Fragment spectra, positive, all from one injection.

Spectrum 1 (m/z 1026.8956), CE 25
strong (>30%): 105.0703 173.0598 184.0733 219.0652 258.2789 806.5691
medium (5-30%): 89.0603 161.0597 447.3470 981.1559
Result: Fragments with one fitting formula: 105.0703 C8H9+, 89.0603 C4H9O2+. Formula: undetermined. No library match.

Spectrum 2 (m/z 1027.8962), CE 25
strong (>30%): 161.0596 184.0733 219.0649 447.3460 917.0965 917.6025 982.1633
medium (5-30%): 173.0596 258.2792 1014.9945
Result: Formula: undetermined. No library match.

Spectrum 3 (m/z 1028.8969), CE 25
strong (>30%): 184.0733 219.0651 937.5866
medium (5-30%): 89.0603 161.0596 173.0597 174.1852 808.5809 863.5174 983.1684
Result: Fragments with one fitting formula: 89.0603 C4H9O2+. Formula: undetermined. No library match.

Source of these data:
Sample origin: Mus musculus
Instrument: Thermo Q Exactive Plus Orbitrap
Preparation in this study: Liver homogenized in water, extracted with CHCl3/MeOH with internal standards, phase separation with ammonium acetate; direct infusion ESI positive on Q Exactive Plus, LipidXplorer quantification.
Sample: material: liver; time: 12 weeks; dose: 100 mg/kg body weight weekly; treatment: 500 nm polystyrene microplastic; condition: 500 nm
Project: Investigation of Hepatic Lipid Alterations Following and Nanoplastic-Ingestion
